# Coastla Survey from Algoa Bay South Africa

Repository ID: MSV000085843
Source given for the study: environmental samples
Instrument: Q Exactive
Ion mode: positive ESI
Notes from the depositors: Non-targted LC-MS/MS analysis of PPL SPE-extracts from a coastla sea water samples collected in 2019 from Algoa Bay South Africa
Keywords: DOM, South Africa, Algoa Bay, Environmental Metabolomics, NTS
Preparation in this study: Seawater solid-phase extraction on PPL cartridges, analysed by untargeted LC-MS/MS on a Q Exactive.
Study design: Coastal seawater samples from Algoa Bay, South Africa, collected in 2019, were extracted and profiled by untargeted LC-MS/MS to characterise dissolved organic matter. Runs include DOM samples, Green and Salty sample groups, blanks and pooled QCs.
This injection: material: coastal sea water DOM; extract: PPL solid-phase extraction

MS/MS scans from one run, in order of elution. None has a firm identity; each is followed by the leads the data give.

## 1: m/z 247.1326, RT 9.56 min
(247.1325,83) = C15H19O3+ (precursor)
(230.1174,100)
(229.1221,99) = C15H17O2+
(211.1117,9) = C15H15O+
(201.1272,16) = C14H17O+
(191.0702,9) = C11H11O3+
(187.1117,16) = C13H15O+
(183.1168,7) = C14H15+
(173.1324,10) = C13H17+
(159.1166,18) = C12H15+
(135.1167,10) = C10H15+
(131.0855,6) = C10H11+
(124.0870,19)
(119.0856,11) = C9H11+
(113.0236,19) = C5H5O3+
(107.0858,8) = C8H11+
(93.0704,6) = C7H9+
(81.0704,7) = C6H9+
Identity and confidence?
The ion is C15H19O3+. Estimated probability 1.00.

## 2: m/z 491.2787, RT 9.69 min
(491.2811,65) = C31H39O5+ (precursor)
(473.2708,37) = C31H37O4+
(417.2455,29)
(325.1798,67) = C21H25O3+
(273.1475,34)
(255.1373,50)
(237.1271,34) = C17H17O+
(231.1375,38) = C15H19O2+
(213.1271,31) = C15H17O+
(211.1117,51) = C15H15O+
(199.1118,26) = C14H15O+
(177.0907,33) = C11H13O2+
(175.0753,84) = C11H11O2+
(173.0960,86) = C12H13O+
(149.0961,35) = C10H13O+
(137.0961,100) = C9H13O+
(109.1014,26) = C8H13+
(109.0651,39) = C7H9O+
What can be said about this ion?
Tentative composition C31H39O5+. Estimated probability 0.63.

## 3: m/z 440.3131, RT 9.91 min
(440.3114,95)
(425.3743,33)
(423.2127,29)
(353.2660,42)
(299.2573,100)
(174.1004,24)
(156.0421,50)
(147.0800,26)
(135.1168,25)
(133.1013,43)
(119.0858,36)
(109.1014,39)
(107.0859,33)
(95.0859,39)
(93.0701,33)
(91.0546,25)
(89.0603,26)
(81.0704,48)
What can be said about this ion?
By mass alone: 135.1168 C10H15+, 133.1013 C10H13+, 119.0858 C9H11+, 109.1014 C8H13+, 107.0859 C8H11+, 95.0859 C7H11+, 93.0701 C7H9+, 91.0546 C7H7+, 89.0603 C4H9O2+, 81.0704 C6H9+. Formula: undetermined. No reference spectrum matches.

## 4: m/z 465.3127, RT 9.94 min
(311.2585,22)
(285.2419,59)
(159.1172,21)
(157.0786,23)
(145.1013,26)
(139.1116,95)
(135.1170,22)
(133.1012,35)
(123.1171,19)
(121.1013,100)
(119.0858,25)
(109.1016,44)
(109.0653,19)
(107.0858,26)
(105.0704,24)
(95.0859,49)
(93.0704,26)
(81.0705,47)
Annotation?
Formula candidates: C27H46O4P+ (score 0.83, explains 100%). The first would be C27H45O4P as [M+H]+. Assuming C27H46O4P+: peaks explained: 159.1172 C12H15+, 145.1013 C11H13+, 139.1116 C9H15O+, 135.1170 C10H15+, 133.1012 C10H13+, 123.1171 C9H15+, 121.1013 C9H13+, 119.0858 C9H11+, 109.1016 C8H13+, 109.0653 C7H9O+, 107.0858 C8H11+, 105.0704 C8H9+, 95.0859 C7H11+, 93.0704 C7H9+, 81.0705 C6H9+. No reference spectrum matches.

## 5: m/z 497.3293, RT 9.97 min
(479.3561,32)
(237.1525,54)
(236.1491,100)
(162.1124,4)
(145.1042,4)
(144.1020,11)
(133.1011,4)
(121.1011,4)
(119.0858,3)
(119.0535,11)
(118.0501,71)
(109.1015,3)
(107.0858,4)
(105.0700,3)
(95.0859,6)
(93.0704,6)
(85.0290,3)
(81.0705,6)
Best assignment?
Tentative composition C27H46NO7+. The selected precursor is its M+1 isotope peak. Estimated probability 0.69.

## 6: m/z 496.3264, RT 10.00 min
(478.3522,22)
(236.1489,100) = C10H22NO5+
(162.1123,3)
(144.1018,8) = C7H14NO2+
(118.0500,4) = C4H8NO3+
What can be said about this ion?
Tentative composition C27H46NO7+. Estimated probability 0.73.

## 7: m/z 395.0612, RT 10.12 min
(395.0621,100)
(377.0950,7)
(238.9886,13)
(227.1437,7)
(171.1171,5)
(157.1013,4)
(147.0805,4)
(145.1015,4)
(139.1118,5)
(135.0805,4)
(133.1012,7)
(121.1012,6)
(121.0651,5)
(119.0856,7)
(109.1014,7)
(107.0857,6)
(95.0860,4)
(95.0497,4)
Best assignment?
By mass alone: 171.1171 C13H15+, 157.1013 C12H13+, 145.1015 C11H13+, 139.1118 C9H15O+, 135.0805 C9H11O+, 133.1012 C10H13+, 121.1012 C9H13+, 121.0651 C8H9O+, 119.0856 C9H11+, 109.1014 C8H13+, 107.0857 C8H11+, 95.0860 C7H11+, 95.0497 C6H7O+. Formula: undetermined. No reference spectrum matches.

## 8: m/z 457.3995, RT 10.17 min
(457.3998,100) = C26H53N2O4+ (precursor)
(398.3263,22) = C23H44NO4+
(380.3159,10) = C23H42NO3+
(235.1315,5)
(158.0809,15) = C7H12NO3+
(133.1012,5) = C10H13+
(131.0854,3) = C10H11+
(123.1170,4) = C9H15+
(121.1017,4) = C9H13+
(119.0860,3) = C9H11+
(116.0709,41) = C5H10NO2+
(112.0759,5) = C6H10NO+
(109.1016,6) = C8H13+
(107.0858,5) = C8H11+
(97.1017,3) = C7H13+
(95.0861,6) = C7H11+
(93.0703,5) = C7H9+
(81.0705,7) = C6H9+
What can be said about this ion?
Tentative composition C26H53N2O4+. Estimated probability 0.82.

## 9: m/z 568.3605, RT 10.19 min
(568.3625,22) = C32H51NNaO6+ (precursor)
(509.2879,7) = C29H42NaO6+
(481.2921,51) = C28H42NaO5+
(465.2975,100) = C28H42NaO4+
(184.0735,2)
(145.1013,2)
Annotation?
Tentative composition C32H51NNaO6+. This ion alone may not settle the call. Estimated probability 0.85.

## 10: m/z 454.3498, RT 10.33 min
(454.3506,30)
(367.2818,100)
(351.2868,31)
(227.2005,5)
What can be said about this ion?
Formula candidates: C24H49NNaO5+ (score 0.09, explains 95%). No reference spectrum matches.

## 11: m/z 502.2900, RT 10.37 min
(502.2920,30) = C23H46NNaO7P+ (precursor)
(459.2479,100) = C21H41NaO7P+
(441.2359,9)
(361.2712,13) = C21H38NaO3+
(339.2892,70) = C21H39O3+
(252.1440,9)
(195.0032,5) = C3H9NaO6P+
(164.0083,53) = C2H8NNaO4P+
(145.9979,5) = C2H6NNaO3P+
(135.1169,6) = C10H15+
(121.1014,12) = C9H13+
(120.9663,64)
(109.1016,8) = C8H13+
(107.0860,8) = C8H11+
(104.1073,14) = C5H14NO+
(95.0860,16) = C7H11+
(83.0862,8) = C6H11+
(81.0705,11) = C6H9+
Annotation?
Ion C23H46NNaO7P+, likely [M+Na]+ of C23H46NO7P; structure open. Estimated probability 0.97.

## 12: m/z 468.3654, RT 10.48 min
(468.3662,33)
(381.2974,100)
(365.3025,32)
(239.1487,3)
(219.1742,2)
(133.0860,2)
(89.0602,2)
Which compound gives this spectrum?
Formula candidates: C25H51NNaO5+ (score 0.10, explains 100%). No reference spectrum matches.

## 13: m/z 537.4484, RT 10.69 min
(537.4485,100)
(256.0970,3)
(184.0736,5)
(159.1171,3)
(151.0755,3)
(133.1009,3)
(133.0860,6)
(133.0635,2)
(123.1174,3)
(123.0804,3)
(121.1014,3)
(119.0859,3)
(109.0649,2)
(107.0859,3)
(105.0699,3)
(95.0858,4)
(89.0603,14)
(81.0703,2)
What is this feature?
By mass alone: 159.1171 C12H15+, 133.1009 C10H13+, 133.0860 C6H13O3+, 123.1174 C9H15+, 123.0804 C8H11O+, 121.1014 C9H13+, 119.0859 C9H11+, 109.0649 C7H9O+, 107.0859 C8H11+, 105.0699 C8H9+, 95.0858 C7H11+, 89.0603 C4H9O2+, 81.0703 C6H9+. Formula: undetermined. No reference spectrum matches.

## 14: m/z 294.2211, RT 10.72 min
(294.2218,100) = C21H28N+ (precursor)
(258.2305,19)
(235.1479,13) = C18H19+
(171.1168,15) = C13H15+
(159.1170,16) = C12H15+
(157.1015,14) = C12H13+
(149.0233,11)
(145.1011,62) = C11H13+
(131.0857,41) = C10H11+
(119.0861,11) = C9H11+
(117.0704,16) = C9H9+
(109.1016,12) = C8H13+
(107.0860,12) = C8H11+
(105.0701,19) = C8H9+
(95.0860,29) = C7H11+
(93.0703,14) = C7H9+
(91.0546,12) = C7H7+
(81.0706,15) = C6H9+
Annotation?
Ion C21H28N+, likely [M+H]+ of C21H27N; structure open. Estimated probability 0.83.

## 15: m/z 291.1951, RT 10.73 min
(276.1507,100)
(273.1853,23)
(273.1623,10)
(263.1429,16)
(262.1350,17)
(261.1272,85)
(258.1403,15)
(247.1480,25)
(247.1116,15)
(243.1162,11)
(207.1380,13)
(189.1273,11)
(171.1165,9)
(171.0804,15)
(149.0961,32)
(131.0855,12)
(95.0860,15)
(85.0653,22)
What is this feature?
The ion is C18H27O3+.

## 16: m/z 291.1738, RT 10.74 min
(291.1731,100) = C21H23O+ (precursor)
(276.1507,33) = C20H20O+•
(273.1848,5)
(273.1617,5)
(263.1420,5)
(262.1356,5) = C19H18O+•
(261.1272,26) = C19H17O+
(258.1400,5) = C20H18+•
(247.1479,8) = C19H19+
(247.1113,5) = C18H15O+
(243.1166,3) = C19H15+
(207.1375,4)
(171.0800,5) = C12H11O+
(149.0960,8) = C10H13O+
(131.0856,5) = C10H11+
(105.0703,4) = C8H9+
(95.0860,4) = C7H11+
(85.0653,7) = C5H9O+
What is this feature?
Tentative composition C21H23O+. Estimated probability 0.60.

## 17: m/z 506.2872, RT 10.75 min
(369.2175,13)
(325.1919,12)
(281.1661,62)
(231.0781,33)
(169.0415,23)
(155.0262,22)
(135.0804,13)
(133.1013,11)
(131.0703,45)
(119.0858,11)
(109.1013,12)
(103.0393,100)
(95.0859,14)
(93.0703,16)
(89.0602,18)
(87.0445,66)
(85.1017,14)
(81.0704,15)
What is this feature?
By mass alone: 135.0804 C9H11O+, 133.1013 C10H13+, 131.0703 C6H11O3+, 119.0858 C9H11+, 109.1013 C8H13+, 103.0393 C4H7O3+, 95.0859 C7H11+, 93.0703 C7H9+, 89.0602 C4H9O2+, 87.0445 C4H7O2+, 85.1017 C6H13+, 81.0704 C6H9+. Formula: undetermined. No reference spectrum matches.

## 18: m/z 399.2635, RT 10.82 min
(399.2637,100) = C24H35N2O3+ (precursor)
(381.2504,16)
(268.1195,6)
(262.2163,20) = C17H28NO+
(258.1124,4) = C15H16NO3+
(241.0970,4) = C14H13N2O2+
(199.0734,4)
(150.1040,10) = C10H14O+•
(150.0915,28) = C9H12NO+
(147.1174,4) = C11H15+
(135.0803,6) = C9H11O+
(133.1015,5) = C10H13+
(121.1015,5) = C9H13+
(109.1013,6) = C8H13+
(107.0860,6) = C8H11+
(105.0702,4) = C8H9+
(95.0861,5) = C7H11+
(81.0703,6) = C6H9+
What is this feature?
Tentative composition C24H35N2O3+. Estimated probability 0.83.

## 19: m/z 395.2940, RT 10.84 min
(395.2946,100) = C27H39O2+ (precursor)
(378.3287,10)
(377.2839,23) = C27H37O+
(309.2206,15)
(295.2043,10)
(267.1740,32) = C19H23O+
(251.1803,8) = C19H23+
(223.1483,10) = C17H19+
(213.1273,25) = C15H17O+
(195.1169,20) = C15H15+
(185.1321,12) = C14H17+
(171.1166,9) = C13H15+
(157.1010,8) = C12H13+
(121.1013,8) = C9H13+
(109.1014,9) = C8H13+
(95.0860,12) = C7H11+
(89.0601,11)
(81.0706,7) = C6H9+
Which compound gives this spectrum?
[M+H-H2O]+ of C27H40O3; best candidate, uncertain: Calcipotriol, C=C1C(=CC=C2CCCC3(C)C2CCC3C(C)C=CC(O)C2CC2)CC(O)CC1O. Estimated probability 0.65.
Chance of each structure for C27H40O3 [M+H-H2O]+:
  0.65 Calcipotriol, C=C1C(=CC=C2CCCC3(C)C2CCC3C(C)C=CC(O)C2CC2)CC(O)CC1O
  0.08 CC(C=CC(O)C1CC1)C1CCC2C3=CC=C4CC(O)CC(O)C4(C)C3CCC21C
  0.04 CC(C=CC(O)C1CC1)C1CCC2C1(C)CCCC21C2CC3=C(CC(O)CC3O)C21
  0.23 none of these

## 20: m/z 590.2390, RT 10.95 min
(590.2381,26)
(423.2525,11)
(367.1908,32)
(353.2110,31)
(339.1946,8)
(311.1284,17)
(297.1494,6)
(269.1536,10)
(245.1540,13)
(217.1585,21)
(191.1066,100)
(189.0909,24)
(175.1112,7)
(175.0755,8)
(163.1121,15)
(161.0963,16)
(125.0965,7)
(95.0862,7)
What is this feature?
By mass alone: 163.1121 C11H15O+, 125.0965 C8H13O+, 95.0862 C7H11+. Formula candidates: C33H36NO9+ (score 0.45, explains 90%). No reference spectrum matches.

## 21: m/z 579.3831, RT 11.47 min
(579.3832,100) = C40H51O3+ (precursor)
(561.3728,9) = C40H49O2+
(263.1620,19)
(255.1740,19) = C18H23O+
(237.1635,13) = C18H21+
(213.1643,16) = C16H21+
(207.1373,9)
(197.1326,26) = C15H17+
(173.1327,12) = C13H17+
(171.1169,13) = C13H15+
(159.1169,13) = C12H15+
(157.1014,17) = C12H13+
(145.1015,13) = C11H13+
(133.1011,34) = C10H13+
(121.1015,12) = C9H13+
(119.0858,11) = C9H11+
(109.0651,8) = C7H9O+
(93.0705,10) = C7H9+
What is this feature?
Tentative composition C40H51O3+. Estimated probability 0.69.
Chance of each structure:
  0.21 Astaxanthin, CC(C=CC=C(C)C=CC1=C(C)C(=O)C(O)CC1(C)C)=CC=CC=C(C)C=CC=C(C)C=CC1=C(C)C(=O)C(O)CC1(C)C as [M+H-H2O]+
  0.03 C=C(C)C1CC(=O)C(C)=C1C=CC(C)=CC=CC(C)=CC=CC=C(C)C=CC=C(C)C=CC1=C(C)C(=O)C(O)CC1(C)C as [M+H]+
  0.76 none of these

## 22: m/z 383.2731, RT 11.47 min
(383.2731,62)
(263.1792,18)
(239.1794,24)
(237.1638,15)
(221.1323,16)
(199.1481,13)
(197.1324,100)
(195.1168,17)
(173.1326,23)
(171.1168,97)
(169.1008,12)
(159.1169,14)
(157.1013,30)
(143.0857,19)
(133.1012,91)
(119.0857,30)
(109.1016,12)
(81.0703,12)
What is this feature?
Formula candidates: C29H35+ (score 0.80, explains 96%). Assuming C29H35+: main product ions: 263.1792 C20H23+, 239.1794 C18H23+, 237.1638 C18H21+, 221.1323 C17H17+, 199.1481 C15H19+, 197.1324 C15H17+, 195.1168 C15H15+, 173.1326 C13H17+, 171.1168 C13H15+, 169.1008 C13H13+, 159.1169 C12H15+, 157.1013 C12H13+, 143.0857 C11H11+, 133.1012 C10H13+, 119.0857 C9H11+, 109.1016 C8H13+, 81.0703 C6H9+. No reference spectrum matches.

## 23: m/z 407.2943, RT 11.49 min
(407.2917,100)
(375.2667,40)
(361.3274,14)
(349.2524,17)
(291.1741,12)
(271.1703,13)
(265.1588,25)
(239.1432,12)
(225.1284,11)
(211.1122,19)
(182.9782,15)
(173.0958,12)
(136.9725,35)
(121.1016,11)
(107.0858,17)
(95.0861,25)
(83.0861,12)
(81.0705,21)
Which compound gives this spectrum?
By mass alone: 121.1016 C9H13+, 107.0858 C8H11+, 95.0861 C7H11+, 83.0861 C6H11+, 81.0705 C6H9+. Formula: undetermined. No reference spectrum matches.

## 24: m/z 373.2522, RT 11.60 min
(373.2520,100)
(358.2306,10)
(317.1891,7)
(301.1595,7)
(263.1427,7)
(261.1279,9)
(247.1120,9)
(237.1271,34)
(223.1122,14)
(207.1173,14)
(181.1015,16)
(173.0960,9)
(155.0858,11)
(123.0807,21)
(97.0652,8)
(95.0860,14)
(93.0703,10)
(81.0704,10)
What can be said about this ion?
Formula candidates: C27H33O+ (score 0.89, explains 96%). Assuming C27H33O+: peaks explained: 301.1595 C22H21O+, 263.1427 C19H19O+, 261.1279 C19H17O+, 247.1120 C18H15O+, 237.1271 C17H17O+, 223.1122 C16H15O+, 207.1173 C16H15+, 181.1015 C14H13+, 173.0960 C12H13O+, 155.0858 C12H11+, 123.0807 C8H11O+, 97.0652 C6H9O+, 95.0860 C7H11+, 93.0703 C7H9+, 81.0704 C6H9+. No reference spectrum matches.

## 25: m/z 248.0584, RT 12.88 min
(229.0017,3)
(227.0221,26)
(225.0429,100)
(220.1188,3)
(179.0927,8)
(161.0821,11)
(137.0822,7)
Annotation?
By mass alone: 161.0821 C8H9N4+. Formula: undetermined. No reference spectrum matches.

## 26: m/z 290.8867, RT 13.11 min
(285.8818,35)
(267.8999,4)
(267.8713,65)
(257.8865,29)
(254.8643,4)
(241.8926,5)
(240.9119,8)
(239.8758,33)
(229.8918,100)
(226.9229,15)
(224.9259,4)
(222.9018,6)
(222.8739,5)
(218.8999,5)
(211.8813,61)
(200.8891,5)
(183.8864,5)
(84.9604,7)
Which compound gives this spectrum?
Reads as inorganic or metal-containing ion. Estimated probability 0.80.

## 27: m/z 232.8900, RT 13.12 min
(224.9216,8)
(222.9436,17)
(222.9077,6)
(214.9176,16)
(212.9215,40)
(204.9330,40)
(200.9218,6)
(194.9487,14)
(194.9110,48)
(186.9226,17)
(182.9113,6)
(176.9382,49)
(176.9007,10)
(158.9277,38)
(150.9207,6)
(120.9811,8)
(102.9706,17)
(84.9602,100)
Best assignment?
Reads as inorganic or metal-containing ion. Estimated probability 0.80.
